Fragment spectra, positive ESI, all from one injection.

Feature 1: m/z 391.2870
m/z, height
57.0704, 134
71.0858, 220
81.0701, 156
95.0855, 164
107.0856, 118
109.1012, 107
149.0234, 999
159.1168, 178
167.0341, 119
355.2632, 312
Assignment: Likely formula C24H38O4 ([M+H]+, ion C24H39O4+). Likely class: Steroids and steroid derivatives. Eluted at 4.2 min.
Peaks:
57.0704: C4H9+
71.0858: C5H11+
81.0701: C6H9+
95.0855: C7H11+
107.0856: C8H11+
109.1012: C8H13+
149.0234: C8H5O3+
159.1168: C12H15+
167.0341: C8H7O4+
355.2632: C24H35O2+ (loss of 2 H2O)
Chance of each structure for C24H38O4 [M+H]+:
3beta,7beta-Dihydroxychol-5-en-24-oic Acid, CC(CCC(=O)O)C1CCC2C3C(O)C=C4CC(O)CCC4(C)C3CCC12C, p=0.08
3beta,6beta-Dihydroxychol-4-en-24-oic Acid, CC(CCC(=O)O)C1CCC2C3CC(O)C4=CC(O)CCC4(C)C3CCC12C, p=0.05
something else, p=0.87

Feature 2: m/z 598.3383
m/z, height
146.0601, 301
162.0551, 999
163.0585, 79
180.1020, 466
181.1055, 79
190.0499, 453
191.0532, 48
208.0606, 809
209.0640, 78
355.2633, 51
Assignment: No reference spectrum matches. Formula candidates: C31H52NO8S+ (98% of fragment height). Eluted at 4.5 min.

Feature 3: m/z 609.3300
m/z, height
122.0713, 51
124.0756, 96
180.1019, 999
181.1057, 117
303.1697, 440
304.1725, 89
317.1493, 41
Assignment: Ion formula probably C33H45N4O7+. Eluted at 3.5 min.
Peaks:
122.0713: C6H8N3+
124.0756: C7H10NO+
180.1019: C10H14NO2+
303.1697: C17H23N2O3+
317.1493: C17H21N2O4+

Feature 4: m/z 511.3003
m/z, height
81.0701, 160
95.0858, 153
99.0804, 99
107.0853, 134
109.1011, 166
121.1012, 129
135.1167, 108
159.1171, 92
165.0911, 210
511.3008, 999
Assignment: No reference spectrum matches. Formula candidates: C26H43N2O8+ (95% of fragment height). Small ions: 159.1171 C12H15+, 135.1167 C10H15+, 109.1011 C8H13+, 107.0853 C8H11+, 95.0858 C7H11+, 81.0701 C6H9+. Eluted at 4.3 min.

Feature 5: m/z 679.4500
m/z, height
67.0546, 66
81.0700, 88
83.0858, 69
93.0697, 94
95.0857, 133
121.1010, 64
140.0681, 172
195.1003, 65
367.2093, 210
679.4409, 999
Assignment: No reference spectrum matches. No formula scored well. Small ions: 95.0857 C7H11+, 93.0697 C7H9+, 83.0858 C6H11+, 81.0700 C6H9+, 67.0546 C5H7+. Eluted at 4.7 min.

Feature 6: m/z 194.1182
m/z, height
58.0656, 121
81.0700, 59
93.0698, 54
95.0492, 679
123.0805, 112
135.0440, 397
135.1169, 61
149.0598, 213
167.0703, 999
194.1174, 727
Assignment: Likely formula C11H15NO2 ([M+H]+, ion C11H16NO2+). Eluted at 4.8 min.
Peaks:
58.0656: C3H8N+
81.0700: C6H9+
93.0698: C7H9+
95.0492: C6H7O+ (loss of C5H9NO)
123.0805: C8H11O+ (loss of C3H5NO)
135.0440: C8H7O2+ (loss of C3H9N)
135.1169: C10H15+ (loss of CHNO2)
149.0598: C9H9O2+ (loss of C2H7N)
194.1174: C11H16NO2+ (precursor)

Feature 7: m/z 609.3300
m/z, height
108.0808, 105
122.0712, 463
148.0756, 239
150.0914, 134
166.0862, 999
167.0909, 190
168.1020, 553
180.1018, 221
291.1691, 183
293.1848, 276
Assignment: Ion formula probably C33H45N4O7+. A better scan would help confirm this. Eluted at 3.8 min.
Peaks:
108.0808: C7H10N+
122.0712: C6H8N3+
148.0756: C9H10NO+
150.0914: C9H12NO+
166.0862: C9H12NO2+
168.1020: C9H14NO2+
180.1018: C10H14NO2+
291.1691: C16H23N2O3+
293.1848: C16H25N2O3+

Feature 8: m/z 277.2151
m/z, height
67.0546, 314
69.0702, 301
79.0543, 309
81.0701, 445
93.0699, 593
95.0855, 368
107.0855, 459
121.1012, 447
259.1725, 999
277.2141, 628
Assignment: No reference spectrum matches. No formula scored well. Small ions: 107.0855 C8H11+, 95.0855 C7H11+, 93.0699 C7H9+, 81.0701 C6H9+, 79.0543 C6H7+, 69.0702 C5H9+, 67.0546 C5H7+. Eluted at 4.1 min.

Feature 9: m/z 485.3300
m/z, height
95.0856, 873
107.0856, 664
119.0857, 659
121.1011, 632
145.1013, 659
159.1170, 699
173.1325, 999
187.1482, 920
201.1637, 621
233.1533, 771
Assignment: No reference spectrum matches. Formula candidates: C23H49O10+ (95% of fragment height). If right, neutral C23H48O10, [M+H]+. Under C23H49O10+: fragments: 233.1533 C15H21O2+, 201.1637 C15H21+, 187.1482 C14H19+, 173.1325 C13H17+, 159.1170 C12H15+, 145.1013 C11H13+, 119.0857 C9H11+, 107.0856 C8H11+, 95.0856 C7H11+. Eluted at 4.3 min.

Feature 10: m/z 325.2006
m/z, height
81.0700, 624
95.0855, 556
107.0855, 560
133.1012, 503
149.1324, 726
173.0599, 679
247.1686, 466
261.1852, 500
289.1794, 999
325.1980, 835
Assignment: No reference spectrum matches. No formula scored well. Losses from the precursor: 2 H2O to 289.1794, CH2O2 + H2O to 261.1852. Small ions: 149.1324 C11H17+, 107.0855 C8H11+, 95.0855 C7H11+, 81.0700 C6H9+. Eluted at 3.6 min.

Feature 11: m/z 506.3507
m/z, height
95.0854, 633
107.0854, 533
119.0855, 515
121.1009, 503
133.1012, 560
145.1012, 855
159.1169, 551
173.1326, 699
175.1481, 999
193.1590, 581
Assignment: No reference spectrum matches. Formula candidates: C26H52NO6S+ (96% of fragment height). Small ions: 173.1326 C13H17+, 159.1169 C12H15+, 145.1012 C11H13+, 119.0855 C9H11+, 107.0854 C8H11+, 95.0854 C7H11+. Eluted at 3.7 min.

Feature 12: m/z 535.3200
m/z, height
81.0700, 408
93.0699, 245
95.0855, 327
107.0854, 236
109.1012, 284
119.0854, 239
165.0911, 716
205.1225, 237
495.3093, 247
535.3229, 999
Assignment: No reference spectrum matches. Formula candidates: C25H47N2O10+ (95% of fragment height). Small ions: 119.0854 C9H11+, 109.1012 C8H13+, 107.0854 C8H11+, 95.0855 C7H11+, 93.0699 C7H9+, 81.0700 C6H9+. Eluted at 4.7 min.

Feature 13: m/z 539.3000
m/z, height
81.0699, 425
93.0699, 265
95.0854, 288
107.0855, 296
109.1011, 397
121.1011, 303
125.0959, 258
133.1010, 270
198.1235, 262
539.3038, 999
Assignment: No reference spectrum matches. No formula scored well. Small ions: 109.1011 C8H13+, 107.0855 C8H11+, 95.0854 C7H11+, 93.0699 C7H9+, 81.0699 C6H9+. Eluted at 4.0 min.

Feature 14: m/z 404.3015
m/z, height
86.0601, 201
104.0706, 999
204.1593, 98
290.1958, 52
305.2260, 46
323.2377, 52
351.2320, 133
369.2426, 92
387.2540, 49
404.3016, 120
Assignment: Ion formula probably C21H42NO6+. A better scan would help confirm this. Eluted at 3.8 min.
Peaks:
86.0601: C4H8NO+
104.0706: C4H10NO2+
204.1593: C10H22NO3+
290.1958: C14H28NO5+
404.3016: C21H42NO6+ (precursor)

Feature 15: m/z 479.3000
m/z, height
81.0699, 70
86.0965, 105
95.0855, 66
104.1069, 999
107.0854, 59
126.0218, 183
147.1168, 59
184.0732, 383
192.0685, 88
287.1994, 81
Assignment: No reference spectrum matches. No formula scored well. Small ions: 147.1168 C11H15+, 107.0854 C8H11+, 104.1069 C5H14NO+, 95.0855 C7H11+, 86.0965 C5H12N+, 81.0699 C6H9+. Commonly read as 104.1069 (choline), though other structures fit. Eluted at 3.6 min.

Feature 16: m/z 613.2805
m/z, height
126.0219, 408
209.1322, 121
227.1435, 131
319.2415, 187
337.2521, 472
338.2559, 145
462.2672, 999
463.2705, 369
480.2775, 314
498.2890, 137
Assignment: [M+NH4]+ of C26H45NO10S2; a weak lead is 3-Sulfocholyltaurine, CC(CCC(=O)NCCS(=O)(=O)O)C1CCC2C3C(O)CC4CC(OS(=O)(=O)O)CCC4(C)C3CC(O)C12C or something close to it. Likely class: Steroids and steroid derivatives. Eluted at 3.4 min.
Peaks:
126.0219: C2H8NO3S+
227.1435: C16H19O+
462.2672: C22H40NO9+
480.2775: C22H42NO10+
498.2890: C23H48NO6S2+
Chance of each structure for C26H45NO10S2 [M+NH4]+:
3-Sulfocholyltaurine, CC(CCC(=O)NCCS(=O)(=O)O)C1CCC2C3C(O)CC4CC(OS(=O)(=O)O)CCC4(C)C3CC(O)C12C, p=0.28
CC(CCC(=O)NCCS(=O)(=O)O)C1CCC2C3C(OS(=O)(=O)O)CC4CC(O)CCC4(C)C3CC(O)C12C, p=0.14
CC(CCC(=O)NCCS(=O)(=O)O)C1CCC2C3C(O)CC4CC(O)CCC4(C)C3CC(OS(=O)(=O)O)C12C (in silico), p=0.03
something else, p=0.55

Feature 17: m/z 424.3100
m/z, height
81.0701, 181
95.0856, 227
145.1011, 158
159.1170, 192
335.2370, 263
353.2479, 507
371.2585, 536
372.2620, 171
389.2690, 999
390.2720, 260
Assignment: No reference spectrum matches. No formula scored well. Small ions: 159.1170 C12H15+, 145.1011 C11H13+, 95.0856 C7H11+, 81.0701 C6H9+. Eluted at 4.3 min.

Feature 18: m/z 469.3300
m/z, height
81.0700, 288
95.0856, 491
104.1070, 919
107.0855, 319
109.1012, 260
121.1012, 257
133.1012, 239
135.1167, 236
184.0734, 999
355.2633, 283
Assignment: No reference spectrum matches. Formula candidates: C22H49N2O6S+ (95% of fragment height). Small ions: 135.1167 C10H15+, 109.1012 C8H13+, 107.0855 C8H11+, 104.1070 C5H14NO+, 95.0856 C7H11+, 81.0700 C6H9+. Commonly read as 104.1070 (choline), though other structures fit. Eluted at 4.9 min.

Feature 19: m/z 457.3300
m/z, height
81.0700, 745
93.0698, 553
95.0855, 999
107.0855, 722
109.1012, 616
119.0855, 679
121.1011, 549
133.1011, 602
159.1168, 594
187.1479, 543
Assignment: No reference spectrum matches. No formula scored well. Small ions: 159.1168 C12H15+, 119.0855 C9H11+, 109.1012 C8H13+, 107.0855 C8H11+, 95.0855 C7H11+, 93.0698 C7H9+, 81.0700 C6H9+. Eluted at 4.0 min.

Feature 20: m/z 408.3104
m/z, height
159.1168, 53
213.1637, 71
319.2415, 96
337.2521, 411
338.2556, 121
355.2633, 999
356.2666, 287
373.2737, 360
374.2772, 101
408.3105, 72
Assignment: [M+NH4]+ of C24H38O4; a weak lead is 7alpha-hydroxy-3-oxo-5beta-cholan-24-oate, CC(CCC(=O)O)C1CCC2C3C(O)CC4CC(=O)CCC4(C)C3CCC12C or something close to it. Likely class: Steroids and steroid derivatives. Eluted at 5.0 min.
Peaks:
159.1168: C12H15+
213.1637: C16H21+
319.2415: C24H31+ (loss of H11NO4)
337.2521: C24H33O+ (loss of H9NO3)
355.2633: C24H35O2+ (loss of 2 H2O + NH3)
373.2737: C24H37O3+ (loss of H2O + NH3)
408.3105: C24H42NO4+ (precursor)
Chance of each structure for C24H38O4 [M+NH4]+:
Apocholic acid, CC(CCC(=O)O)C1CCC2=C3CCC4CC(O)CCC4(C)C3CC(O)C21C, p=0.30
7alpha-hydroxy-3-oxo-5beta-cholan-24-oate, CC(CCC(=O)O)C1CCC2C3C(O)CC4CC(=O)CCC4(C)C3CCC12C, p=0.12
something else, p=0.58

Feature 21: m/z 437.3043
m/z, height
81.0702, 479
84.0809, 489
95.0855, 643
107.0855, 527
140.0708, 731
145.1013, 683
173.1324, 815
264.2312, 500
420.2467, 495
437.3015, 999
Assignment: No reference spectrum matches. Formula candidates: C21H45N2O5S+ (85% of fragment height). Small ions: 173.1324 C13H17+, 145.1013 C11H13+, 140.0708 C7H10NO2+, 107.0855 C8H11+, 95.0855 C7H11+, 84.0809 C5H10N+, 81.0702 C6H9+. Commonly read as 84.0809 (lysine or pipecolate immonium), though other structures fit. Eluted at 4.0 min.

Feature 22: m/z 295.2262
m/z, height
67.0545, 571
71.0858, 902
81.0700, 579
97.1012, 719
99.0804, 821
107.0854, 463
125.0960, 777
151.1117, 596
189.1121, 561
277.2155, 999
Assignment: Likely formula C18H30O3 ([M+H]+, ion C18H31O3+). Likely class: Fatty Acyls. Eluted at 3.7 min.
Peaks:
67.0545: C5H7+
71.0858: C5H11+
81.0700: C6H9+
97.1012: C7H13+
99.0804: C6H11O+
107.0854: C8H11+
125.0960: C8H13O+
151.1117: C10H15O+
277.2155: C18H29O2+ (loss of H2O)

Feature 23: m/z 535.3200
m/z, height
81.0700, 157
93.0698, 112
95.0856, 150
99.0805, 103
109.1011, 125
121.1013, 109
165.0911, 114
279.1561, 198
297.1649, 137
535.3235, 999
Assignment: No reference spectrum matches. No formula scored well. Small ions: 109.1011 C8H13+, 95.0856 C7H11+, 93.0698 C7H9+, 81.0700 C6H9+. Eluted at 4.9 min.

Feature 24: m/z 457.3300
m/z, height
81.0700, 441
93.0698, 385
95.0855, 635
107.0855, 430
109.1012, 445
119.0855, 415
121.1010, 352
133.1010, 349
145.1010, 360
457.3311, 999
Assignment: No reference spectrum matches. No formula scored well. Small ions: 145.1010 C11H13+, 119.0855 C9H11+, 109.1012 C8H13+, 107.0855 C8H11+, 95.0855 C7H11+, 93.0698 C7H9+, 81.0700 C6H9+. Eluted at 3.8 min.

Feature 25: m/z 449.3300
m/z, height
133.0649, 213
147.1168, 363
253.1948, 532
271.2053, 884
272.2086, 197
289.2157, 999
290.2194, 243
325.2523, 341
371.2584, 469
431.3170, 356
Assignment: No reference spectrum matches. No formula scored well. Small ions: 147.1168 C11H15+. Eluted at 4.8 min.

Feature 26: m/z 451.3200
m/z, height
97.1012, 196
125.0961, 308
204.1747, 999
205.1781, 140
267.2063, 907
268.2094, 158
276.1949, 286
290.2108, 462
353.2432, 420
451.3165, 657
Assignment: Likely formula C25H42N2O5 ([M+H]+, ion C25H43N2O5+). Eluted at 4.8 min.
Peaks:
97.1012: C7H13+
125.0961: C8H13O+
204.1747: C14H22N+
267.2063: C15H27N2O2+
276.1949: C17H26NO2+
290.2108: C18H28NO2+
353.2432: C19H33N2O4+ (loss of C6H10O)
451.3165: C25H43N2O5+ (precursor)

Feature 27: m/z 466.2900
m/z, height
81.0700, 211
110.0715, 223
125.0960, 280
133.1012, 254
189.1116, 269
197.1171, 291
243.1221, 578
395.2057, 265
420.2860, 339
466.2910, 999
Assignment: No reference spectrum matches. Formula candidates: C24H40N3O6+ (100% of fragment height). If right, neutral C24H39N3O6, [M+H]+. Under C24H40N3O6+: assigned ions: 420.2860 C23H38N3O4+, 243.1221 C12H19O5+, 197.1171 C11H17O3+, 189.1116 C9H17O4+, 125.0960 C8H13O+, 110.0715 C5H8N3+, 81.0700 C6H9+. Losses from the precursor: CH2O2 to 420.2860. Eluted at 3.4 min.

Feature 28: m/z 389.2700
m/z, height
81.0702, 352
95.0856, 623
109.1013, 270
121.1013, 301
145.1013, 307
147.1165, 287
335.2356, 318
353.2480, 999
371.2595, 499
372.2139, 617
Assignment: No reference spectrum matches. No formula scored well. Losses from the precursor: H2O to 371.2595, 2 H2O to 353.2480. Small ions: 147.1165 C11H15+, 145.1013 C11H13+, 109.1013 C8H13+, 95.0856 C7H11+, 81.0702 C6H9+. Eluted at 3.5 min.

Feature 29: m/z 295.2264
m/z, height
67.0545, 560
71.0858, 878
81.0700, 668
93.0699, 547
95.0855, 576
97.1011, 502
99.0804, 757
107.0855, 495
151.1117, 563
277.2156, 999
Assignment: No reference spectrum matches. No formula scored well. Losses from the precursor: H2O to 277.2156. Small ions: 107.0855 C8H11+, 97.1011 C7H13+, 95.0855 C7H11+, 93.0699 C7H9+, 81.0700 C6H9+, 71.0858 C5H11+, 67.0545 C5H7+. Eluted at 3.5 min.

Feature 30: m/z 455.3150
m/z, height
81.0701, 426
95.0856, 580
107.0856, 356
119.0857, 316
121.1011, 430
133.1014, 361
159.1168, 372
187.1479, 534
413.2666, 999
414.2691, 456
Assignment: The ion is C29H43O4+. A better scan would help confirm this. Eluted at 4.5 min.
Peaks:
81.0701: C6H9+
95.0856: C7H11+
107.0856: C8H11+
119.0857: C9H11+
159.1168: C12H15+
187.1479: C14H19+
413.2666: C26H37O4+ (loss of C3H6)

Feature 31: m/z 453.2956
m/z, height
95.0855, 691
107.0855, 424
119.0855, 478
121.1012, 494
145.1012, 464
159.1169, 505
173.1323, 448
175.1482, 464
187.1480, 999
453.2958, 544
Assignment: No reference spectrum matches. Formula candidates: C24H41N2O6+ (100% of fragment height). If right, neutral C24H40N2O6, [M+H]+. Under C24H41N2O6+: assigned ions: 187.1480 C14H19+, 175.1482 C13H19+, 173.1323 C13H17+, 159.1169 C12H15+, 145.1012 C11H13+, 119.0855 C9H11+, 107.0855 C8H11+, 95.0855 C7H11+. Eluted at 4.0 min.

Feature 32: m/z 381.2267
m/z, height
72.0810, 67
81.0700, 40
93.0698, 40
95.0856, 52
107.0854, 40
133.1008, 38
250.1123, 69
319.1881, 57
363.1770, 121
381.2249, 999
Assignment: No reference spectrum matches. No formula scored well. Small ions: 107.0854 C8H11+, 95.0856 C7H11+, 93.0698 C7H9+, 81.0700 C6H9+, 72.0810 C4H10N+. Eluted at 3.7 min.

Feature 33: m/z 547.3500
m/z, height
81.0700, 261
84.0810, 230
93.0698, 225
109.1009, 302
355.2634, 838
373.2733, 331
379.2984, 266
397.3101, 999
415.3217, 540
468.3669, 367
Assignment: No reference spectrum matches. Formula candidates: C27H52N2O7P+ (100% of fragment height). Small ions: 109.1009 C8H13+, 93.0698 C7H9+, 84.0810 C5H10N+, 81.0700 C6H9+. Commonly read as 84.0810 (lysine or pipecolate immonium), though other structures fit. Eluted at 3.7 min.

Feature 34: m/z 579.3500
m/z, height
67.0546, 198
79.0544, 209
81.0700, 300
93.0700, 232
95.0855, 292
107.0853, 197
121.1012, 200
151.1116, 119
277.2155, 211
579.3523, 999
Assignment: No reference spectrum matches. No formula scored well. Small ions: 107.0853 C8H11+, 95.0855 C7H11+, 93.0700 C7H9+, 81.0700 C6H9+, 79.0544 C6H7+, 67.0546 C5H7+. Eluted at 4.6 min.

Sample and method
Organism or sample type: Mus musculus
Instrument: Q Exactive
Preparation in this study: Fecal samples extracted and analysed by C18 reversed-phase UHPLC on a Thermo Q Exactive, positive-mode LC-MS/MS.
Sample metadata: medium: regular chow diet; treatment: control (no sleep disruption); material: feces; latitude and longitude as deposited: 42.06 N, 87.67 W; strain: C57BL/6N; method: C18 RP UHPLC, Q Exactive, positive mode; time: before sleep disruption
Study: ONR MouseStudy
